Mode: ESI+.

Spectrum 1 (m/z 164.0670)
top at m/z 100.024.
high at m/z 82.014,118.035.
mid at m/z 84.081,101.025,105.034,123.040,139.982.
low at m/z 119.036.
Probably not a sample metabolite as such: magnesium adduct ion, MgC6H10N3O+. Retention 0.2 min.

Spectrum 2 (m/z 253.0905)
top at m/z 137.046 [C5H5N4O+ (C5H8O3 lost)].
high at m/z 136.062.
mid at m/z 120.081,136.076 [C8H10NO+ (C2H3N3O3 lost)],138.050,161.071 [C9H9N2O+ (CH4N2O3 lost)],165.055,182.082 [C9H12NO3+ (CHN3O lost)],207.077.
low at m/z 84.081 [C5H10N+ (C5H3N3O4 lost)],117.055 [C5H9O3+ (C5H4N4O lost)],118.065 [C8H8N+ (C2H5N3O4 lost)],172.040.
Likely formula C10H12N4O4 ([M+H]+, ion C10H13N4O4+). Retention 0.5 min.
Chance of each structure for C10H12N4O4 [M+H]+: Deoxyinosine, O=c1[nH]cnc2c1ncn2C1CC(O)C(CO)O1, p=0.19; O=c1[nH]cnc2c1ncn2C1OC(CO)CC1O, p=0.03; not listed, p=0.78

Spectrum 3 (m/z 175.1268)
top at m/z 75.027 [C3H7S+ (C5H12N2 lost)].
high at m/z 175.127 [precursor].
mid at m/z 106.992,125.003,158.003.
Likely formula C8H18N2S ([M+H]+, ion C8H19N2S+). Retention 1.1 min.
Chance of each structure for C8H18N2S [M+H]+: N-(2-methylsulfanylethyl)piperidin-4-amine, CSCCNC1CCNCC1, p=0.39; not listed, p=0.61

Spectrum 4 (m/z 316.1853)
top at m/z 70.066 [C4H8N+],86.097 [C5H12N+],149.060 [C9H9O2+ (C5H17N3O3 lost)].
high at m/z 72.081 [C4H10N+],84.081 [C5H10N+],116.071 [C5H10NO2+],229.155 [C11H21N2O3+ (C3H5NO2 lost)].
mid at m/z 105.034 [C7H5O+],129.102,150.064,157.098 [C7H13N2O2+ (C7H13NO3 lost)],159.113 [C7H15N2O2+ (C7H11NO3 lost)],189.124 [C8H17N2O3+ (C6H9NO2 lost)],299.103.
[M+H]+ of C14H25N3O5; a weak lead is Ser-Pro-Ile, CCC(C)C(NC(=O)C1CCCN1C(=O)C(N)CO)C(=O)O or something close to it. Retention 1.2 min.
Chance of each structure for C14H25N3O5 [M+H]+: Ser-Pro-Ile, CCC(C)C(NC(=O)C1CCCN1C(=O)C(N)CO)C(=O)O, p=0.14; not listed, p=0.86

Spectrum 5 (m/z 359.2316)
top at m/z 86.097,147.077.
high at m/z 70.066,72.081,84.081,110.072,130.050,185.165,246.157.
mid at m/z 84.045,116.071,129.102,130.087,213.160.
By mass alone: 130.050 C5H8NO3+, 116.071 C5H10NO2+, 86.097 C5H12N+, 84.081 C5H10N+, 84.045 C4H6NO+, 72.081 C4H10N+, 70.066 C4H8N+. Ranked ion formulas (unconfirmed): C21H31N2O3+ 0.12. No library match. Retention 0.5 min.

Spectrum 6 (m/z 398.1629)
top at m/z 138.055 [C7H8NO2+],204.087 [C8H14NO5+ (C7H14O6 lost)].
high at m/z 84.081 [C5H10N+],110.071,126.055 [C6H8NO2+],144.066 [C6H10NO3+],168.066 [C8H10NO3+],186.076 [C8H12NO4+].
mid at m/z 86.097 [C5H12N+],97.029 [C5H5O2+],129.102,130.086 [C6H12NO2+],156.077,236.113 [C9H18NO6+ (C6H10O5 lost)].
Likely formula C15H27NO11 ([M+H]+, ion C15H28NO11+). Class: Organooxygen compounds. Retention 0.4 min.
Chance of each structure for C15H27NO11 [M+H]+: COC1OC(CO)C(O)C(OC2OC(CO)C(O)C(O)C2O)C1NC(C)=O, p=0.16; beta-Galp-(1->4)-GlcpNAc-OMe, COC1OC(CO)C(OC2OC(CO)C(O)C(O)C2O)C(O)C1NC(C)=O, p=0.08; not listed, p=0.76

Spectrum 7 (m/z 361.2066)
top at m/z 86.097 [C5H12N+].
high at m/z 70.066 [C4H8N+],84.081 [C5H10N+],187.144 [C9H19N2O2+ (C6H10N2O4 lost)],215.140 [C10H19N2O3+ (C5H10N2O3 lost)].
mid at m/z 72.081 [C4H10N+],87.056 [C3H7N2O+],102.055 [C4H8NO2+],110.071 [C5H8N3+],120.066,129.102,166.087 [C9H12NO2+ (C6H17N3O4 lost)],231.098 [C9H15N2O5+ (C6H14N2O lost)],243.134 [C11H19N2O4+ (C4H10N2O2 lost)].
[M+H]+ of C15H28N4O6; a weak lead is Leu-Gln-Thr, CC(C)CC(N)C(=O)NC(CCC(N)=O)C(=O)NC(C(=O)O)C(C)O or something close to it. Retention 0.6 min.
Chance of each structure for C15H28N4O6 [M+H]+: Leu-Gln-Thr, CC(C)CC(N)C(=O)NC(CCC(N)=O)C(=O)NC(C(=O)O)C(C)O, p=0.33; Leu-Thr-Gln, CC(C)CC(N)C(=O)NC(C(=O)NC(CCC(N)=O)C(=O)O)C(C)O, p=0.05; Ile-Gln-Thr, CCC(C)C(N)C(=O)NC(CCC(N)=O)C(=O)NC(C(=O)O)C(C)O, p=0.05; not listed, p=0.57

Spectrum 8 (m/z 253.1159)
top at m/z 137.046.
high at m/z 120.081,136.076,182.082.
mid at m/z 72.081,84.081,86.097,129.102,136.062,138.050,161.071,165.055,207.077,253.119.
By mass alone: 86.097 C5H12N+, 84.081 C5H10N+, 72.081 C4H10N+. No confident formula. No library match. Retention 0.5 min.

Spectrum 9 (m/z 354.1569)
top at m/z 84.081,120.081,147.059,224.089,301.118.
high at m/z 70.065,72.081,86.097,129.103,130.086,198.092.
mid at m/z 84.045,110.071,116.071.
By mass alone: 116.071 C5H10NO2+, 86.097 C5H12N+, 84.081 C5H10N+, 84.045 C4H6NO+, 72.081 C4H10N+, 70.065 C4H8N+. No confident formula. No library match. Retention 0.8 min.

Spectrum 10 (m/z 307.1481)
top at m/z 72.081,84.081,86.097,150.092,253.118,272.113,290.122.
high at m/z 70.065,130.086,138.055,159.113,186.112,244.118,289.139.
Losses from the precursor: NH3 to 290.122, H2O to 289.139, H2O + NH3 to 272.113. By mass alone: 86.097 C5H12N+, 84.081 C5H10N+, 72.081 C4H10N+, 70.065 C4H8N+. No confident formula. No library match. Retention 0.4 min.

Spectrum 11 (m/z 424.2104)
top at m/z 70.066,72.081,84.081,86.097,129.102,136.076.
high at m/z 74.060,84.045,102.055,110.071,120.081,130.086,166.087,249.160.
By mass alone: 102.055 C4H8NO2+, 86.097 C5H12N+, 84.081 C5H10N+, 84.045 C4H6NO+, 74.060 C3H8NO+, 72.081 C4H10N+, 70.066 C4H8N+. No confident formula. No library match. Retention 1.5 min.

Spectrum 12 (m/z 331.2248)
top at m/z 70.066 [C4H8N+],84.081 [C5H10N+],86.097 [C5H12N+],130.087 [C6H12NO2+],229.155 [C11H21N2O3+ (C5H10O2 lost)].
high at m/z 72.081 [C4H10N+],116.071 [C5H10NO2+],129.102,149.060 [C9H9O2+ (C7H22N2O3 lost)],171.113 [C8H15N2O2+ (C8H16O3 lost)],331.225 [precursor].
mid at m/z 74.060 [C3H8NO+],187.144 [C9H19N2O2+ (C7H12O3 lost)],268.191 [C15H26NO3+ (CH5NO2 lost)].
Likely formula C16H30N2O5 ([M+H]+, ion C16H31N2O5+). Retention 1.5 min.

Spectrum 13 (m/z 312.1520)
top at m/z 84.081 [C5H10N+],199.069 [C6H12N2NaO4+ (C6H11NO lost)],312.152 [precursor].
high at m/z 70.066 [C4H8N+],86.097 [C5H12N+].
mid at m/z 72.081 [C4H10N+],84.045 [C4H6NO+],89.060 [C4H9O2+],110.071 [C5H8N3+],116.071 [C5H10NO2+ (C7H13N2NaO3 lost)],120.081,129.103,130.086 [C6H12NO2+ (C6H11N2NaO3 lost)],140.071 [C7H10NO2+ (C5H13N2NaO3 lost)].
Likely formula C12H23N3O5 ([M+Na]+, ion C12H23N3NaO5+). Retention 0.8 min.

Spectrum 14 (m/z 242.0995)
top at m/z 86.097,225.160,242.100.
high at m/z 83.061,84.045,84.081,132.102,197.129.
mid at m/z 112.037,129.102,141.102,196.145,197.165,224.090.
[M+Na]+ of C9H17NO5, probably pantothenic acid, CC(C)(CO)C(O)C(=O)NCCC(=O)O. Retention 0.7 min.

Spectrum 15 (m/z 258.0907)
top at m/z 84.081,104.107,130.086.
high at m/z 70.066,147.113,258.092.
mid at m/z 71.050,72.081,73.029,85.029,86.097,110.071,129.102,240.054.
Ranked ion formulas (unconfirmed): C10H16N3O3S+ 0.60. The first would be C10H15N3O3S as [M+H]+. Under C10H16N3O3S+: fragment formulas: 130.086 C6H12NO2+, 110.071 C5H8N3+, 86.097 C5H12N+, 85.029 C4H5O2+, 84.081 C5H10N+, 73.029 C3H5O2+, 72.081 C4H10N+, 71.050 C4H7O+, 70.066 C4H8N+. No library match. Retention 0.3 min.

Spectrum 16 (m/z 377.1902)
top at m/z 84.081 [C5H10N+],86.097 [C5H12N+],216.124 [C10H18NO4+ (C6H11NO4 lost)],293.149 [C15H21N2O4+ (CH8O4 lost)],341.171 [C16H25N2O6+ (2 H2O lost)].
high at m/z 70.066 [C4H8N+],72.081 [C4H10N+],116.071 [C5H10NO2+],132.102 [C6H14NO2+],143.118 [C7H15N2O+],189.123 [C8H17N2O3+ (C8H12O5 lost)],201.124 [C9H17N2O3+ (C7H12O5 lost)],203.121,215.140 [C10H19N2O3+ (C6H10O5 lost)].
Best ion formula, uncertain: C16H29N2O8+. Retention 0.7 min.

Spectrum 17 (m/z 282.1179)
top at m/z 84.081 [C5H10N+ (C5H10O8 lost)],130.086 [C6H12NO2+ (C4H8O6 lost)],132.066 [C5H10NO3+ (C5H10O5 lost)],246.098 [C10H16NO6+ (2 H2O lost)].
high at m/z 70.066 [C4H8N+],73.029 [C3H5O2+],85.029 [C4H5O2+ (C6H15NO6 lost)],133.032,144.048,150.077 [C5H12NO4+ (C5H8O4 lost)],158.997,183.051 [C5H11O7+ (C5H9NO lost)],246.079,264.113.
Best ion formula, uncertain: C10H20NO8+. Retention 0.3 min.

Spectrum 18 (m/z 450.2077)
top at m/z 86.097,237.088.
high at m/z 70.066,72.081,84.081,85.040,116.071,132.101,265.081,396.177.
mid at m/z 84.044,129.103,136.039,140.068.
Losses from the precursor: 3 H2O to 396.177. By mass alone: 116.071 C5H10NO2+, 86.097 C5H12N+, 85.040 C3H5N2O+, 84.081 C5H10N+, 84.044 C4H6NO+, 72.081 C4H10N+, 70.066 C4H8N+. No confident formula. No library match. Retention 1.2 min.

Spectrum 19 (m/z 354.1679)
top at m/z 84.081 [C5H10N+],116.071 [C5H10NO2+],120.081.
high at m/z 70.065 [C4H8N+],72.081 [C4H10N+],86.097 [C5H12N+],130.086 [C6H12NO2+],143.082 [C6H11N2O2+],161.092 [C6H13N2O3+ (C10H11NO3 lost)],166.087 [C9H12NO2+ (C7H12N2O4 lost)],189.087 [C7H13N2O4+ (C9H11NO2 lost)],240.096,301.117 [C16H17N2O4+ (2 H2O + NH3 lost)].
mid at m/z 74.060 [C3H8NO+].
[M+H]+ of C16H23N3O6; probably Ser-Thr-Phe, CC(O)C(NC(=O)C(N)CO)C(=O)NC(Cc1ccccc1)C(=O)O or a near isomer. Class: Polypeptides. Retention 1.3 min.
Chance of each structure for C16H23N3O6 [M+H]+: Ser-Thr-Phe, CC(O)C(NC(=O)C(N)CO)C(=O)NC(Cc1ccccc1)C(=O)O, p=0.72; not listed, p=0.28

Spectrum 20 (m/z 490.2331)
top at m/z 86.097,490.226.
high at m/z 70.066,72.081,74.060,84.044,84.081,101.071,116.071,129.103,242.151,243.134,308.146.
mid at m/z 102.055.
By mass alone: 116.071 C5H10NO2+, 102.055 C4H8NO2+, 101.071 C4H9N2O+, 86.097 C5H12N+, 84.081 C5H10N+, 84.044 C4H6NO+, 74.060 C3H8NO+, 72.081 C4H10N+, 70.066 C4H8N+. Ranked ion formulas (unconfirmed): C28H32N3O5+ 0.24; C20H36N5O7S+ 0.13. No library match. Retention 1.4 min.

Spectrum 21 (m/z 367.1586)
top at m/z 84.081 [C5H10N+],110.072 [C5H8N3+],136.076 [C8H10NO+],182.081 [C9H12NO3+ (C7H11N3O3 lost)].
high at m/z 70.066 [C4H8N+],72.081 [C4H10N+],84.045 [C4H6NO+],86.097 [C5H12N+],120.081,130.087 [C6H12NO2+],141.066 [C6H9N2O2+],165.055 [C9H9O3+],223.156 [C11H19N4O+ (C5H4O5 lost)],251.151.
Likely formula C16H22N4O6 ([M+H]+, ion C16H23N4O6+). Retention 0.5 min.

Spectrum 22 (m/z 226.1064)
top at m/z 70.066 [C4H8N+ (C7H8O4 lost)],84.081 [C5H10N+ (C6H6O4 lost)],120.081,226.107 [precursor].
high at m/z 82.065 [C5H8N+ (C6H8O4 lost)],84.045 [C4H6NO+ (C7H10O3 lost)],86.097 [C5H12N+ (C6H4O4 lost)],136.076 [C8H10NO+ (C3H6O3 lost)],152.071 [C8H10NO2+ (C3H6O2 lost)],155.011,161.108,179.118,180.066 [C9H10NO3+ (C2H6O lost)],182.081 [C9H12NO3+ (C2H4O lost)].
Best ion formula, uncertain: C11H16NO4+. This scan alone may not settle the call. Retention 0.8 min.

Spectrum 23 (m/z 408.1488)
top at m/z 179.034 [C9H7O4+].
high at m/z 72.081 [C4H10N+],151.039 [C8H7O3+],178.050 [C9H8NO3+].
mid at m/z 70.066 [C4H8N+],84.081 [C5H10N+],86.097 [C5H12N+],116.071 [C5H10NO2+],120.081,150.055 [C8H8NO2+],182.045 [C8H8NO4+],196.060 [C9H10NO4+],238.071,358.114 [C15H20NO9+ (CH6O2 lost)].
Likely formula C16H25NO11 ([M+H]+, ion C16H26NO11+). Retention 1.3 min.
Chance of each structure for C16H25NO11 [M+H]+: COC1(C(=O)O)CC(O)C(NC(C)=O)C(C(OC(C)=O)C(O)COC(C)=O)O1 (in silico), p=0.08; COC1(C(=O)O)CC(OC(C)=O)C(NC(C)=O)C(C(O)C(O)COC(C)=O)O1, p=0.04; not listed, p=0.88

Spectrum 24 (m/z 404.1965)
top at m/z 86.097 [C5H12N+],110.071 [C5H8N3+].
high at m/z 70.066 [C4H8N+],72.081 [C4H10N+],84.081 [C5H10N+],132.102 [C6H14NO2+],203.139 [C9H19N2O3+],239.114 [C10H15N4O3+ (C9H11NO2 lost)].
mid at m/z 74.060 [C3H8NO+],116.070 [C5H10NO2+],157.134 [C8H17N2O+],166.098 [C8H12N3O+],215.139 [C10H19N2O3+ (C9H7N3O2 lost)],386.184 [C19H24N5O4+ (H2O lost)].
[M+H]+ of C19H25N5O5; a weak lead is CC(O)C(NC(=O)C(N)Cc1cnc[nH]1)C(=O)NC(Cc1ccccc1)C(=O)O or something close to it. Retention 0.6 min.
Chance of each structure for C19H25N5O5 [M+H]+: CC(O)C(NC(=O)C(N)Cc1cnc[nH]1)C(=O)NC(Cc1ccccc1)C(=O)O, p=0.62; not listed, p=0.38

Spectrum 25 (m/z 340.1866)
top at m/z 70.066 [C4H8N+],72.081 [C4H10N+],84.081 [C5H10N+],86.097 [C5H12N+].
high at m/z 110.071 [C5H8N3+],113.071 [C5H9N2O+],116.071 [C5H10NO2+],120.081,129.102,130.087 [C6H12NO2+],136.076 [C8H10NO+],241.116 [C9H18N2NaO4+ (C5H9NO lost)],340.185 [precursor].
mid at m/z 166.086 [C9H12NO2+ (C5H15N2NaO3 lost)].
Likely formula C14H27N3O5 ([M+Na]+, ion C14H27N3NaO5+). Another ion of the same compound would help confirm this. Retention 1.4 min.

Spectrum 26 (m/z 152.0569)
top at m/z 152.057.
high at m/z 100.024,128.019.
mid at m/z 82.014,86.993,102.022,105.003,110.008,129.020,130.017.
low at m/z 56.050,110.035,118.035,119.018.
Composition C5H6N5O+; not identified further. Retention 0.3 min.

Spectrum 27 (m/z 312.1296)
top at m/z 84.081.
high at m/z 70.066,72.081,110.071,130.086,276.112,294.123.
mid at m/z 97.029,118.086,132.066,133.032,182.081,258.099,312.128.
Losses from the precursor: 3 H2O to 258.099, C6H12O6 to 132.066. By mass alone: 132.066 C5H10NO3+, 118.086 C5H12NO2+, 84.081 C5H10N+, 72.081 C4H10N+, 70.066 C4H8N+. No confident formula. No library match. Retention 0.3 min.

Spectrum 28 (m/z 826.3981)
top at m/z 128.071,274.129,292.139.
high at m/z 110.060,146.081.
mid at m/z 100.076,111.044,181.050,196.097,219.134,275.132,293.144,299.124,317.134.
By mass alone: 146.081 C6H12NO3+. No confident formula. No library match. Retention 1.5 min.

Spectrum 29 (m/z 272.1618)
top at m/z 116.071 [C5H10NO2+ (C7H12N2O2 lost)].
high at m/z 70.066 [C4H8N+],72.081 [C4H10N+],84.081 [C5H10N+ (C7H12N2O4 lost)],86.097 [C5H12N+ (C7H10N2O4 lost)],129.102.
mid at m/z 84.045 [C4H6NO+ (C8H16N2O3 lost)],127.039 [C6H7O3+ (C6H15N3O lost)],128.107 [C7H14NO+ (C5H8N2O3 lost)],130.086 [C6H12NO2+ (C6H10N2O2 lost)],148.112 [C10H14N+ (C2H8N2O4 lost)],153.066 [C7H9N2O2+ (C5H13NO2 lost)],157.097 [C7H13N2O2+ (C5H9NO2 lost)],171.077 [C7H11N2O3+ (C5H11NO lost)].
Likely formula C12H21N3O4 ([M+H]+, ion C12H22N3O4+). Retention 0.8 min.
Chance of each structure for C12H21N3O4 [M+H]+: Gly-Val-Pro, CC(C)C(NC(=O)CN)C(=O)N1CCCC1C(=O)O, p=0.08; CCC(C)C(NC(N)=O)C(=O)N1CCCC1C(=O)O (in silico), p=0.03; not listed, p=0.89

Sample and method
Organism: Mus musculus
Mass spectrometer: QExactive
This injection: strain: DBA/2J; material: feces; time: 2 weeks
Data set: Mouse Paroxetine administration
Repository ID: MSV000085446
